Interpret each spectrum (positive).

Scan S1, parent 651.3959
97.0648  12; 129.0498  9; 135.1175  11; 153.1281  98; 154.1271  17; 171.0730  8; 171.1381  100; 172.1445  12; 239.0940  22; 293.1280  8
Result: C32H59O13+; most likely C32H58O13 as [M+H]+. No structure assigned. This scan alone may not settle the call. (p = 0.74). Eluted at 5.3 min.
Chance of each structure for C32H58O13 [M+H]+: Rha-Rha-C10-C10, CCCCCCCC(CC(=O)O)OC(=O)CC(CCCCCCC)OC1OC(C)C(O)C(O)C1OC1OC(C)C(O)C(O)C1O: 0.36; CCCCCCCC(CC(=O)O)OC(=O)CC(CCCCCCC)OC1OC(C)C(O)C(OC2OC(C)C(O)C(O)C2O)C1O: 0.07; not listed: 0.57

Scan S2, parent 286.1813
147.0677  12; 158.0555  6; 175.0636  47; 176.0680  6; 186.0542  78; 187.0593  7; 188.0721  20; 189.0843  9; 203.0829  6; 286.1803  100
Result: Reads as calcium adduct ion (CaC15H29NNa+). (p = 0.79). Eluted at 5.3 min.

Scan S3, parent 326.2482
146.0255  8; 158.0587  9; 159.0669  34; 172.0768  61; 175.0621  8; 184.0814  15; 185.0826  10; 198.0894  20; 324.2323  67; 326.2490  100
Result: C22H32NO+; most likely C22H31NO as [M+H]+. No structure assigned. (p = 0.93). Eluted at 5.3 min.
Chance of each structure for C22H31NO [M+H]+: 2-[(E)-tridec-4-enyl]-1H-quinolin-4-one, CCCCCCCCC=CCCCc1cc(=O)c2ccccc2[nH]1: 0.30; 3-[(E)-dodec-1-enyl]-2-methyl-1H-quinolin-4-one, CCCCCCCCCCC=Cc1c(C)[nH]c2ccccc2c1=O: 0.06; not listed: 0.64

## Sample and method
Organism: Pseudomonas aeruginosa
MS platform: microTOF LC
Sample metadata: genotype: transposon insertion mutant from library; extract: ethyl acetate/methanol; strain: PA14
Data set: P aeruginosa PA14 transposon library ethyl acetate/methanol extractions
